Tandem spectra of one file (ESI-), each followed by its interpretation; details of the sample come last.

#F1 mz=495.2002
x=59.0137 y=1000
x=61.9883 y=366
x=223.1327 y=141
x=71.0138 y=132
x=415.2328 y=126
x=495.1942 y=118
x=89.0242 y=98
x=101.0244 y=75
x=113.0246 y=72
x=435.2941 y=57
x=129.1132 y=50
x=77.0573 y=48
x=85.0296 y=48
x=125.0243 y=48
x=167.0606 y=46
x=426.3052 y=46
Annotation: By mass alone: 113.0246 C5H5O3-, 101.0244 C4H5O3-, 89.0242 C3H5O3-, 71.0138 C3H3O2-, 59.0137 C2H3O2-. Collision energy 27.5.

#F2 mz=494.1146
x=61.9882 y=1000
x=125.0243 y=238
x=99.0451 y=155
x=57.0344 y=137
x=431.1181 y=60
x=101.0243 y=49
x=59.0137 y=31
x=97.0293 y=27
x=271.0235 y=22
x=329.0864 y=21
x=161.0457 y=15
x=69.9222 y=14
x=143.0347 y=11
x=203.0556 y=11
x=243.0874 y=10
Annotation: By mass alone: 125.0243 C6H5O3-, 99.0451 C5H7O2-, 57.0344 C3H5O-. Collision energy 27.5.

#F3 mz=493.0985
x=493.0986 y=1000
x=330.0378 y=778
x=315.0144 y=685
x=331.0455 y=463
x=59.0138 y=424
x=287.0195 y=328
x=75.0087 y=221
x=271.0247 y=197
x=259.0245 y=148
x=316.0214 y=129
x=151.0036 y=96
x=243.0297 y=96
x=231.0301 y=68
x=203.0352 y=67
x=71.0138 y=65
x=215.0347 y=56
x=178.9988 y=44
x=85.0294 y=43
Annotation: Tentatively Laricitrin 3-O-glucoside, COc1cc(-c2oc3cc(O)cc(O)c3c(=O)c2OC2OC(CO)C(O)C(O)C2O)cc(O)c1O or a related isomer (C22H22O13, [M-H]-). (p = 0.52). Collision energy 27.5.
Peak formulas, by exact mass: m/z 59.0138 C2H3O2-; m/z 71.0138 C3H3O2-; m/z 75.0087 C2H3O3-; m/z 85.0294 C4H5O2-; m/z 203.0352 C11H7O4-; m/z 215.0347 C12H7O4-; m/z 231.0301 C12H7O5-; m/z 243.0297 C13H7O5-; m/z 259.0245 C13H7O6-; m/z 330.0378 C16H10O8-•; m/z 331.0455 C16H11O8-; m/z 493.0986 C22H21O13- (precursor)
Candidates for C22H22O13 [M-H]-, with the chance of each: 35% Laricitrin 3-O-glucoside, COc1cc(-c2oc3cc(O)cc(O)c3c(=O)c2OC2OC(CO)C(O)C(O)C2O)cc(O)c1O; 65% not listed

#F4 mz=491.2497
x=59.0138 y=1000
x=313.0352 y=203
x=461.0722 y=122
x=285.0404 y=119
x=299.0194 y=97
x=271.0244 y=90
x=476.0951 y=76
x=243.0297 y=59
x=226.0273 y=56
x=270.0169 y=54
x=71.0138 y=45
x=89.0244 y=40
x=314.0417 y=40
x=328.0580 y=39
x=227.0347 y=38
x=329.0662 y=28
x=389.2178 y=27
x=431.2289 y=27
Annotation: Candidate ion formulas, none certain: C23H39O11- (53% of fragment height). Assuming C23H39O11-: fragment formulas: 243.0297 C13H7O5-, 89.0244 C3H5O3-, 71.0138 C3H3O2-, 59.0138 C2H3O2-. Collision energy 27.5.

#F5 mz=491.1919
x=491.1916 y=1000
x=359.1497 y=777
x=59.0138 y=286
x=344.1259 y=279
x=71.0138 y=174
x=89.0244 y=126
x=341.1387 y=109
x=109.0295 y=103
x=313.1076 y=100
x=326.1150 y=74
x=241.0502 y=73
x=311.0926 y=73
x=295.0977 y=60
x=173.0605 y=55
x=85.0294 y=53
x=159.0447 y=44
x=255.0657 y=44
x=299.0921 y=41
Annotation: Tentatively Schizandriside, COc1cc(C2c3cc(O)c(OC)cc3CC(CO)C2COC2OCC(O)C(O)C2O)ccc1O or a related isomer (C25H32O10, [M-H]-). Class: Lignan glycosides. (p = 0.52). Collision energy 27.5.
Peak formulas, by exact mass: m/z 59.0138 C2H3O2-; m/z 71.0138 C3H3O2-; m/z 85.0294 C4H5O2-; m/z 89.0244 C3H5O3-; m/z 109.0295 C6H5O2-; m/z 159.0447 C10H7O2-; m/z 173.0605 C11H9O2-; m/z 241.0502 C14H9O4-; m/z 295.0977 C18H15O4-; m/z 299.0921 C17H15O5-; m/z 311.0926 C18H15O5-; m/z 313.1076 C18H17O5-; m/z 359.1497 C20H23O6-; m/z 491.1916 C25H31O10- (precursor)
Candidates for C25H32O10 [M-H]-, with the chance of each: 20% Schizandriside, COc1cc(C2c3cc(O)c(OC)cc3CC(CO)C2COC2OCC(O)C(O)C2O)ccc1O; 6% Isolariciresinol 9'-O-arabinofuranoside, COc1cc(C2c3cc(O)c(OC)cc3CC(CO)C2COC2OC(CO)C(O)C2O)ccc1O; 74% not listed

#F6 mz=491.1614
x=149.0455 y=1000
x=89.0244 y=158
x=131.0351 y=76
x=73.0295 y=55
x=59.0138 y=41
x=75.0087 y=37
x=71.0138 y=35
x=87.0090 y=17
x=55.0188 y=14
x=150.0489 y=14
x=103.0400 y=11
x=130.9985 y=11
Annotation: Candidate ion formulas, none certain: C30H23N2O5- (96% of fragment height). By mass alone: 131.0351 C5H7O4-, 89.0244 C3H5O3-, 73.0295 C3H5O2-. Collision energy 27.5.

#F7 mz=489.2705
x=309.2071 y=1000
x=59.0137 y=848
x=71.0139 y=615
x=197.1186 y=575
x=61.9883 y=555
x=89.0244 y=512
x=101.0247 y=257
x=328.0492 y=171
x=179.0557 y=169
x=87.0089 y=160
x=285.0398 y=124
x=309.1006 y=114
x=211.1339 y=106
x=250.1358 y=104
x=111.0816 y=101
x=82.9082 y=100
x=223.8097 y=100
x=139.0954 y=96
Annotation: Ion formula probably C24H41O10-. (p = 0.87). Collision energy 27.5.
Peak formulas, by exact mass: m/z 59.0137 C2H3O2-; m/z 71.0139 C3H3O2-; m/z 87.0089 C3H3O3-; m/z 89.0244 C3H5O3-; m/z 101.0247 C4H5O3-; m/z 111.0816 C7H11O-; m/z 179.0557 C6H11O6-; m/z 197.1186 C11H17O3-; m/z 211.1339 C12H19O3-; m/z 250.1358 C18H18O-•; m/z 309.2071 C18H29O4-

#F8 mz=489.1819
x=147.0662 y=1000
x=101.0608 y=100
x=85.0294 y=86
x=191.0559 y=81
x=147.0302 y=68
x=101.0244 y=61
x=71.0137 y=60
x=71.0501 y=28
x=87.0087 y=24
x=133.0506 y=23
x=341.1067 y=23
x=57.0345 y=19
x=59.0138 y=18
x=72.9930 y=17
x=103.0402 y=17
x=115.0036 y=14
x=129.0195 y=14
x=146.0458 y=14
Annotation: Candidate ion formulas, none certain: C18H33O15- (94% of fragment height). The first would be C17H32O13 as [M+HCOO]-. Assuming C18H33O15-: fragments: 191.0559 C7H11O6-, 147.0662 C6H11O4-, 147.0302 C5H7O5-, 101.0608 C5H9O2-, 101.0244 C4H5O3-, 85.0294 C4H5O2-, 71.0137 C3H3O2-. Collision energy 27.5.

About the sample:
Species named by the depositors: Robinia pseudoacacia
MS platform: Q Exactive
Dataset: Reference metabolome of Robinia pseudoacacia, several tissues, redundant spectra removed
